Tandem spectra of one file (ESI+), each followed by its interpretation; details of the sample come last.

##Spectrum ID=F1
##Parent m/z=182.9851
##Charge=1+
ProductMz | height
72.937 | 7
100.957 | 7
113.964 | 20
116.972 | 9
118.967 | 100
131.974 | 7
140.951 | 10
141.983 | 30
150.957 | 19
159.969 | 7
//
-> Likely inorganic or metal-containing ion. RT = 316 s

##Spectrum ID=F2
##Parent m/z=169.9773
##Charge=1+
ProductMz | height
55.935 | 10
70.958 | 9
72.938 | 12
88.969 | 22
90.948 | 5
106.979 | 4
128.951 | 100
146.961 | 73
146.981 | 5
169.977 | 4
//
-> Likely inorganic or metal-containing ion. RT = 320 s

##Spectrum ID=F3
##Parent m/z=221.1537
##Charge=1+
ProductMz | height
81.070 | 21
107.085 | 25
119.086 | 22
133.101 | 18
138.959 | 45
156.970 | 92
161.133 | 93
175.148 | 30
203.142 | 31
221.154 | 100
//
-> C14H21O2+; most likely C14H20O2 as [M+H]+. No structure assigned. RT = 321 s.
Ranked candidates for C14H20O2 [M+H]+: C=C1CCCC2(C)CC3OC(=O)CC3CC12 (0.10); not listed (0.90)
Peaks: m/z 221.154 precursor; m/z 203.142 C14H19O+ (H2O lost); m/z 175.148 C13H19+ (CH2O2 lost); m/z 161.133 C12H17+ (C2H4O2 lost); m/z 133.101 C10H13+ (C4H8O2 lost); m/z 119.086 C9H11+; m/z 107.085 C8H11+; m/z 81.070 C6H9+

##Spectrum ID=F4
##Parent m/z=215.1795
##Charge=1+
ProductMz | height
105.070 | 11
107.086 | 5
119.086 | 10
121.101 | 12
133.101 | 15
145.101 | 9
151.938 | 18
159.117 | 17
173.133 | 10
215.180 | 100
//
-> Composition C16H23+; not identified further. RT = 322 s.
Peaks: m/z 215.180 precursor; m/z 173.133 C13H17+ (C3H6 lost); m/z 159.117 C12H15+ (C4H8 lost); m/z 145.101 C11H13+ (C5H10 lost); m/z 133.101 C10H13+ (C6H10 lost); m/z 121.101 C9H13+ (C7H10 lost); m/z 119.086 C9H11+ (C7H12 lost); m/z 107.086 C8H11+; m/z 105.070 C8H9+

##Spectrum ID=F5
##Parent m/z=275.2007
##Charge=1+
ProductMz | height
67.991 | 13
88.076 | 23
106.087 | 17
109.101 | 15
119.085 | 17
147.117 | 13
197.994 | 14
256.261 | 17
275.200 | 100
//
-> Composition C18H27O2+; not identified further. This scan alone may not settle the call. RT = 323 s

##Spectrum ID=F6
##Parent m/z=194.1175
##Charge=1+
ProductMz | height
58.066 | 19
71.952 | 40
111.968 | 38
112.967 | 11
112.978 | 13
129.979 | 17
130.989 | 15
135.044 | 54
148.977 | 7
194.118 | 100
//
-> C11H16NO2+; most likely C11H16NO2 as [M]+. No structure assigned. RT = 324 s

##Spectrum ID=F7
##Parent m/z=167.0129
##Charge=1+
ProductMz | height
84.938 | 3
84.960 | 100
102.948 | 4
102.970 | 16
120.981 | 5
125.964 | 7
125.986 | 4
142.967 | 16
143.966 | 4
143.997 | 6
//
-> Likely inorganic or metal-containing ion. RT = 324 s

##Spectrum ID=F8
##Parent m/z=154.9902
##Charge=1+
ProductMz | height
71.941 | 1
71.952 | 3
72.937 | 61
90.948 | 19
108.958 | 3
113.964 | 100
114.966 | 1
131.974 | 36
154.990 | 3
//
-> Likely inorganic or metal-containing ion. RT = 325 s

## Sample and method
Species: Rattus norvegicus
MS platform: Q Exactive
Preparation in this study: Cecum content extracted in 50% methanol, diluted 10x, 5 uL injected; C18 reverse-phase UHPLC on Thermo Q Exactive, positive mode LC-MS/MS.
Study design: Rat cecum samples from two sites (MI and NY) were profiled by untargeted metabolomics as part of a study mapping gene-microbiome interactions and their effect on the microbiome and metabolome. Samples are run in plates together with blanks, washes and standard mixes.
This injection: material: cecum; extract: 50% MeOH; method: C18 reverse phase, positive mode, Q Exactive; setting: site NY
Project: CMI - SEED - Cecum Metabolomics
Accession: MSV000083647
